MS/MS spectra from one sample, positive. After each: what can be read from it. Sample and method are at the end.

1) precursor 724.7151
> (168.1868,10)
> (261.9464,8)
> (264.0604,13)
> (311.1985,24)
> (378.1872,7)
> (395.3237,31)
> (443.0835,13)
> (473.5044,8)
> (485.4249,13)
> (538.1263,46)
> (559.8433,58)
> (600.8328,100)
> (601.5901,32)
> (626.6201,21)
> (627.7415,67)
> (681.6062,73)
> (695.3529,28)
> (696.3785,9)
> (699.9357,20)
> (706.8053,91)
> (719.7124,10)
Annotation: Ion formula probably C46H94NO4+. A better scan would help confirm this. RT 4316 s.

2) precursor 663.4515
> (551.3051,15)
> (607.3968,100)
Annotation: Ion formula C42H64O4P+; adduct and structure open. A better scan would help confirm this. RT 4353 s.

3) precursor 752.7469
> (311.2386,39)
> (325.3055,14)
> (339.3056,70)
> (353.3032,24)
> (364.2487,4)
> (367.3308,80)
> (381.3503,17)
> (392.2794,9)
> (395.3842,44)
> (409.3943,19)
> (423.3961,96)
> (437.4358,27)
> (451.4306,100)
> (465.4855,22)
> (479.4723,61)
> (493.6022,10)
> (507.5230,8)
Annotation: Ion formula probably C48H98NO4+. A better scan would help confirm this. Some main peaks are unassigned, so the spectrum may be mixed. RT 4364 s.

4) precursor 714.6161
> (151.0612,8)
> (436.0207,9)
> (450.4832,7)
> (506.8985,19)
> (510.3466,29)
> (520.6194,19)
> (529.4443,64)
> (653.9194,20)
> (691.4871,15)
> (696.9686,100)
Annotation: Ion formula probably C49H80NO2+. A better scan would help confirm this. RT 4317 s.

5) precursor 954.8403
> (577.5187,4) [C37H69O4+]
> (603.5852,6) [C44H75+]
> (605.5922,26) [C43H75N+•]
> (607.5696,16) [C42H73NO+•]
> (608.6340,47) [C40H82NO2+]
> (609.6049,38)
> (627.5441,8)
> (652.5816,9)
> (653.5693,29) [C40H77O6+]
> (655.5500,29) [C42H73NO4+•]
> (681.5917,11)
> (919.8582,4)
> (937.1611,12)
> (937.8789,100)
Annotation: Ion formula probably C61H112NO6+. A better scan would help confirm this. Estimated probability 0.80. RT 4309 s.

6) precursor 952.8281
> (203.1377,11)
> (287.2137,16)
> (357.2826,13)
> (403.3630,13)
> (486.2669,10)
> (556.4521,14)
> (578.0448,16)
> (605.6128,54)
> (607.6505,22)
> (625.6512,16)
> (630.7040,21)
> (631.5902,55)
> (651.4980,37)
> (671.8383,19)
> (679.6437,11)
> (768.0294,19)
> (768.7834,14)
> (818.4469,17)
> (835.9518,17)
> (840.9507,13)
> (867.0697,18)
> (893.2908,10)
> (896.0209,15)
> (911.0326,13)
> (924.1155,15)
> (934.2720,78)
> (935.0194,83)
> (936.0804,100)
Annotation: Ion formula probably C61H110NO6+. RT 4292 s.

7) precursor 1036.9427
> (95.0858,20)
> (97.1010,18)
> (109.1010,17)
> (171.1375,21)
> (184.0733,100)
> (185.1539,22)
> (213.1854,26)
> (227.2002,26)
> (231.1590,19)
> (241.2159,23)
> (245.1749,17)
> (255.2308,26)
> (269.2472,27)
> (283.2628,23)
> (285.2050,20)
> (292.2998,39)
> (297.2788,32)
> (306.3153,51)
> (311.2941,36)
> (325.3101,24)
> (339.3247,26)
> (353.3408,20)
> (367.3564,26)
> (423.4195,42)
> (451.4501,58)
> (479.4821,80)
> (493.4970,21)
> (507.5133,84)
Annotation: Fragments with one fitting formula: 109.1010 C8H13+, 97.1010 C7H13+, 95.0858 C7H11+. No formula scored well. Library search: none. RT 4333 s.

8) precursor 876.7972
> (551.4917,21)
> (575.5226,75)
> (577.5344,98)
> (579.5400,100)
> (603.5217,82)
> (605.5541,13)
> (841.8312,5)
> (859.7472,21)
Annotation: Ion formula C55H106NO6+; adduct and structure open. A better scan would help confirm this. RT 4302 s.

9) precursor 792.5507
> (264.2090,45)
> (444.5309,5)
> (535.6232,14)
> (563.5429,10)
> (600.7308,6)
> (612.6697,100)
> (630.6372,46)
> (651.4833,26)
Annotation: Ion formula probably C45H79NO8P+. RT 4319 s.

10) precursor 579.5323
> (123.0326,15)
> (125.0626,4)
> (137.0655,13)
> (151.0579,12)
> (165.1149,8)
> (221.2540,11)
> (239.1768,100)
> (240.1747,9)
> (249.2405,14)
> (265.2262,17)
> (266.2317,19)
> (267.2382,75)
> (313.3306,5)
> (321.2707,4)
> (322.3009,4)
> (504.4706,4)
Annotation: Ion formula C37H71O4+; adduct and structure open. A better scan would help confirm this. RT 4327 s.

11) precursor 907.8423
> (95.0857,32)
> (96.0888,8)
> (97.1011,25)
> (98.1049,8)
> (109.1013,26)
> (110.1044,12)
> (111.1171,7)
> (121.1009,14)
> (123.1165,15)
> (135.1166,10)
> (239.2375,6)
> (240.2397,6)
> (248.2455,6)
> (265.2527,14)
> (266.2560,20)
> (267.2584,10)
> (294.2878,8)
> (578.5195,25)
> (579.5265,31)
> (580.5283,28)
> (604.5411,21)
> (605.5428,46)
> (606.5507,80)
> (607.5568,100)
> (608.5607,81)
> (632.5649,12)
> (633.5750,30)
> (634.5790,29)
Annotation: Ion formula probably C56H111N2O6+. This ion alone may not settle the call. RT 4329 s.

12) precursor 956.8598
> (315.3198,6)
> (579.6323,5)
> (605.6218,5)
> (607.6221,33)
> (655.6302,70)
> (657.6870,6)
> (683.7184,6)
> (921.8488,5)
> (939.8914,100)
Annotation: Ion formula probably C61H114NO6+. RT 4352 s.

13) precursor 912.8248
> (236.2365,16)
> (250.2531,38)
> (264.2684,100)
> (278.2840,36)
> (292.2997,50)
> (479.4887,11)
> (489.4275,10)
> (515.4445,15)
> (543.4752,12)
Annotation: Ion formula probably C59H108NO5+. What was isolated is the M+2 isotope of that ion. Estimated probability 0.64. RT 4341 s.

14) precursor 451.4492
> (95.0857,16) [C7H11+]
> (97.1012,16) [C7H13+]
> (103.0757,4) [C5H11O2+]
> (109.1012,16) [C8H13+]
> (111.1169,11) [C8H15+]
> (117.0909,2) [C6H13O2+]
> (121.1013,2) [C9H13+]
> (123.1168,9) [C9H15+]
> (125.1322,4) [C9H17+]
> (135.1171,4) [C10H15+]
> (137.1326,6) [C10H17+]
> (139.1111,3) [C9H15O+]
> (149.1326,4) [C11H17+]
> (153.1279,3) [C10H17O+]
> (163.1484,3) [C12H19+]
> (167.1431,3) [C11H19O+]
> (177.1641,2) [C13H21+]
> (229.2164,3) [C14H29O2+]
> (257.2484,2) [C16H33O2+ (C14H26 lost)]
> (377.3833,2)
> (379.3902,3)
> (397.4039,52) [C26H53O2+ (C4H6 lost)]
> (451.4511,100) [C30H59O2+ (precursor)]
Annotation: Ion formula probably C30H59O2+. A better scan would help confirm this. Estimated probability 0.67. RT 4306 s.

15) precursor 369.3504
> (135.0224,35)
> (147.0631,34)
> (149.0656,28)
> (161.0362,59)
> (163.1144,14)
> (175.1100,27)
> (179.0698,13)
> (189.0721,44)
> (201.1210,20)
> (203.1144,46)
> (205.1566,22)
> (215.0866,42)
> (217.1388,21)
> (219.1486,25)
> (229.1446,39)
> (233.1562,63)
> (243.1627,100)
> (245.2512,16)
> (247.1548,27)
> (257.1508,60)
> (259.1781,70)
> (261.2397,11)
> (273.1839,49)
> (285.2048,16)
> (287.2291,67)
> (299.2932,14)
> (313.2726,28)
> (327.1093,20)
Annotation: Ion formula C27H45+; adduct and structure open. A better scan would help confirm this. Some main peaks are unassigned, so the spectrum may be mixed. RT 4318 s.

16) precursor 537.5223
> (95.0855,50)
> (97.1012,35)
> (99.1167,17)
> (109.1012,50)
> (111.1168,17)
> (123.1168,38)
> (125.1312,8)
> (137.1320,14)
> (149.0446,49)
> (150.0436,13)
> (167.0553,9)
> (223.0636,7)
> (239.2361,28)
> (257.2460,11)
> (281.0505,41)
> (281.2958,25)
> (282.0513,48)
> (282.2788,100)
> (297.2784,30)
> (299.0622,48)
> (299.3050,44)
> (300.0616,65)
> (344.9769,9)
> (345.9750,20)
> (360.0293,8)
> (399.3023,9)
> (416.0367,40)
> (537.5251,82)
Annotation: Fragments with one fitting formula: 137.1320 C10H17+, 123.1168 C9H15+, 111.1168 C8H15+, 109.1012 C8H13+, 99.1167 C7H15+, 97.1012 C7H13+, 95.0855 C7H11+. No formula scored well. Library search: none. RT 4359 s.

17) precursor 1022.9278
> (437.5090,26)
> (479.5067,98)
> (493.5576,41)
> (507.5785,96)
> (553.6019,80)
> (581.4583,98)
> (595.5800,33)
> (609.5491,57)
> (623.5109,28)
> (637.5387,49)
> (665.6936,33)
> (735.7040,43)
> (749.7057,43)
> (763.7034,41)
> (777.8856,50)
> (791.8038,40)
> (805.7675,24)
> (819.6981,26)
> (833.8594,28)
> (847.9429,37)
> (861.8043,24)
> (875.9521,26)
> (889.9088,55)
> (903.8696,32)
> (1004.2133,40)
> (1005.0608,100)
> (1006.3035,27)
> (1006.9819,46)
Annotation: Ion formula probably C63H124NO8+. A better scan would help confirm this. RT 4313 s.

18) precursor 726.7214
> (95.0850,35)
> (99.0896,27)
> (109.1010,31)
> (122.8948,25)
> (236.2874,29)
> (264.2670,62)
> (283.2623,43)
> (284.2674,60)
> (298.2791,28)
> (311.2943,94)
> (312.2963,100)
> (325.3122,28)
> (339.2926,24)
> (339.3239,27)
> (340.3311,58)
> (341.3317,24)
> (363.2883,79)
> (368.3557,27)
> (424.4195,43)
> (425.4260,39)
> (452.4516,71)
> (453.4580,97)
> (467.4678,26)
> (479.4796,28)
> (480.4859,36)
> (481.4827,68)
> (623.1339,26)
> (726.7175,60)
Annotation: Ion formula probably C46H94NO4+. What was isolated is the M+2 isotope of that ion. RT 4323 s.

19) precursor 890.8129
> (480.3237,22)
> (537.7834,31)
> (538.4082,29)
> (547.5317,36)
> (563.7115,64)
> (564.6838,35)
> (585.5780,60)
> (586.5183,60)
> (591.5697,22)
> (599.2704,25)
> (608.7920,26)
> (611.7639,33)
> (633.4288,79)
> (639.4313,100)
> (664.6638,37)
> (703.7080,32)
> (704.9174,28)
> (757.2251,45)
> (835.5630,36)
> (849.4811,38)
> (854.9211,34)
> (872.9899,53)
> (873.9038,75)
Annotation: Ion formula C56H108NO6+; adduct and structure open. A better scan would help confirm this. RT 4310 s.

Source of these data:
Species: Mus musculus
Acquired on: LTQ Orbitrap Velos
Treatment: West Nile virus E218A mutant
Time: 2 days
Extract: MPLEx chloroform/methanol, lipid phase
Material: brain cortex
Method: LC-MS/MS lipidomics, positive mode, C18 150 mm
Strain: C57BL/6J
Project: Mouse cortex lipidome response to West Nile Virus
